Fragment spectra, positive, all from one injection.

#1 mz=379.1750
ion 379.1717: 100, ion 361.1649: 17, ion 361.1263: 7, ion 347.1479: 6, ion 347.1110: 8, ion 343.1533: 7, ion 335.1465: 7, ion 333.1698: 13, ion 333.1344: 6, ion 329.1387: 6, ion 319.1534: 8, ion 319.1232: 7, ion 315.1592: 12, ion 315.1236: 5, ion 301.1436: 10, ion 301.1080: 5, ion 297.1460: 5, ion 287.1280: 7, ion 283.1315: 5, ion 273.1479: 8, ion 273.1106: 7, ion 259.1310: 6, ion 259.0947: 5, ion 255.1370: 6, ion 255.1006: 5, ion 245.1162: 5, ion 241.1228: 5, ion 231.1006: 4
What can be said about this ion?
Likely formula C20H26O7 ([M+H]+, ion C20H27O7+). tR 5.6 min.

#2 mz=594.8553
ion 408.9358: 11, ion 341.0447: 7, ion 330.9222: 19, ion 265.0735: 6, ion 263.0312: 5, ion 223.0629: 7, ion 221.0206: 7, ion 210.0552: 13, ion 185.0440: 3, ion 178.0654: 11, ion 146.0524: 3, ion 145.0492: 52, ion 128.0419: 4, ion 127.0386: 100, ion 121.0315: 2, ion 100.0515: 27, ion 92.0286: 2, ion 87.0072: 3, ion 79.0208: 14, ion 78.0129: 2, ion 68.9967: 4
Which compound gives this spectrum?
Fragments with one fitting formula: 145.0492 C6H9O4+, 127.0386 C6H7O3+. tR 5.4 min.

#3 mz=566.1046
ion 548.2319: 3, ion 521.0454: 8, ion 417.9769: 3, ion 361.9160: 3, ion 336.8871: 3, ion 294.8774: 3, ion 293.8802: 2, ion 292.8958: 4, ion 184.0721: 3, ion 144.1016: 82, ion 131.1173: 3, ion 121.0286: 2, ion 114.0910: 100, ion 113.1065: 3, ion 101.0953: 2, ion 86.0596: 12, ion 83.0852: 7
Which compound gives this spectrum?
Fragments with one fitting formula: 144.1016 C7H14NO2+, 114.0910 C6H12NO+, 86.0596 C4H8NO+, 83.0852 C6H11+. tR 5.5 min.

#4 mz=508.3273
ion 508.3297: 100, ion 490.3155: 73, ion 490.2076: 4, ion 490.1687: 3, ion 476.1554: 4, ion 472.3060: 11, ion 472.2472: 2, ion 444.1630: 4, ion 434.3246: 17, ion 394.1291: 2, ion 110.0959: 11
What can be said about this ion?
Ranked ion formulas (unconfirmed): C28H46NO7+ (50% of fragment height). Assuming C28H46NO7+: fragments: 490.3155 C28H44NO6+, 434.3246 C26H44NO4+, 110.0959 C7H12N+. Precursor loses H2O to 490.3155, C2H2O3 to 434.3246. tR 5.5 min.

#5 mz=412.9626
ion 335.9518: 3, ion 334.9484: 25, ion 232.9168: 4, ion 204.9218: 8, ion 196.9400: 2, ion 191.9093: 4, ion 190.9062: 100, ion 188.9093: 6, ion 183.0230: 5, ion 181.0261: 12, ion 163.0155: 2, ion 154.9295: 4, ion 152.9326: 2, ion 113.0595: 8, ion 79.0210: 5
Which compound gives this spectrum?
Likely inorganic or metal-containing ion. tR 5.7 min.

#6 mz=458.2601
ion 179.0898: 2, ion 175.0958: 12 C8H15O4+, ion 161.0804: 12 C7H13O4+, ion 131.0698: 91 C6H11O3+, ion 117.0541: 100 C5H9O3+, ion 103.0385: 32 C4H7O3+, ion 59.0491: 3
Annotation?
[M+NH4]+ of C19H36O11; a weak lead is COC(=O)CCOCCOCCOCCOCCOCCOCCOCC(=O)OC or something close to it. Class: Carboxylic acids and derivatives. tR 5.4 min.
Ranked candidates: NOCCOCCOCCOCCOCCOCCOCCOCCOCCC(=O)O as [M+H]+: 11%; COC(=O)CCOCCOCCOCCOCCOCCOCCOCC(=O)OC as [M+NH4]+: 4%; something else: 85%

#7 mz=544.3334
ion 484.2047: 2, ion 377.2178: 2, ion 333.1901: 8, ion 289.1640: 24 C14H25O6+, ion 245.1377: 25 C12H21O5+, ion 215.1275: 15 C11H19O4+, ion 201.1117: 100 C10H17O4+, ion 183.1017: 3, ion 177.1126: 2, ion 133.0854: 11 C6H13O3+, ion 89.0593: 9 C4H9O2+
Identity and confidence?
[M+NH4]+ of C24H46O12; best candidate, uncertain: O=C(CCCCCCC(=O)OCCOCCOCCOCCO)OCCOCCOCCOCCO. Class: Fatty Acyls. tR 5.4 min.
Ranked candidates for C24H46O12 [M+NH4]+: O=C(CCCCCCC(=O)OCCOCCOCCOCCO)OCCOCCOCCOCCO: 60%; something else: 40%

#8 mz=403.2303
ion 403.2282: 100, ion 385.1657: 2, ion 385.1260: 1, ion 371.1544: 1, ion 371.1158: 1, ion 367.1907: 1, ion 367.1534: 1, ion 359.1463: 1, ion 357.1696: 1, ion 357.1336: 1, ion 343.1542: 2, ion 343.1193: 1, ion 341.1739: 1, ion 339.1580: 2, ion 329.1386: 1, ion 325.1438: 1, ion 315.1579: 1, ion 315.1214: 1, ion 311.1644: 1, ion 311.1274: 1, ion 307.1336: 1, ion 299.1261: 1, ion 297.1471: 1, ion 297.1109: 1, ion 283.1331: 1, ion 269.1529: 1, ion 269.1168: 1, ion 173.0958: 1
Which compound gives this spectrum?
Best ion formula, uncertain: C18H36NaO8+. A better scan would help confirm this. tR 5.4 min.

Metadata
Source given for the study: environmental samples
Instrument: LTQ Orbitrap Elite
Material: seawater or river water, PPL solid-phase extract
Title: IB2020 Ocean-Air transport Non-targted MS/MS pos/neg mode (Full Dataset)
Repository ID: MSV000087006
